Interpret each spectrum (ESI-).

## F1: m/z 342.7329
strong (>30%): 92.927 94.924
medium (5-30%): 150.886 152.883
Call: Reads as inorganic or metal-containing ion.

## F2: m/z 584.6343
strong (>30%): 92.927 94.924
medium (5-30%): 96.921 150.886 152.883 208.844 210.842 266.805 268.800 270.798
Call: Reads as inorganic or metal-containing ion.

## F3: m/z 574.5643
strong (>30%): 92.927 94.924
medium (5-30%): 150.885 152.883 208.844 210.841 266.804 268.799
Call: Reads as inorganic or metal-containing ion.

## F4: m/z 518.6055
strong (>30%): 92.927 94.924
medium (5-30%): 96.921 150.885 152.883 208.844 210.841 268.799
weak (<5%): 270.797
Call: Reads as inorganic or metal-containing ion.

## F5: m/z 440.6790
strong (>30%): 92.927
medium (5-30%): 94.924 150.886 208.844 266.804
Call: Reads as inorganic or metal-containing ion.

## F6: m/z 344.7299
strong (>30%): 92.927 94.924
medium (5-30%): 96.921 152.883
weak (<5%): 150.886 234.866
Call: Reads as inorganic or metal-containing ion.

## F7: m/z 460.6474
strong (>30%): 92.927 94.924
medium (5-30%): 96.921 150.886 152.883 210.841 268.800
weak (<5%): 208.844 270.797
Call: Reads as inorganic or metal-containing ion.

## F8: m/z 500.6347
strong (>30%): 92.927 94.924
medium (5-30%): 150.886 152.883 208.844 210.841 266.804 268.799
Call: Reads as inorganic or metal-containing ion.

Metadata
Study organism: Rattus norvegicus
MS platform: Thermo Q Exactive HF-X Orbitrap
Method: negative ion mode, reversed phase HSS T3
Sample metadata: chromatography: Reversed phase; ACQUITY UPLC HSS T3 (100 x 2.1mm,1.8um); material: Rat H9C2 cell line
Data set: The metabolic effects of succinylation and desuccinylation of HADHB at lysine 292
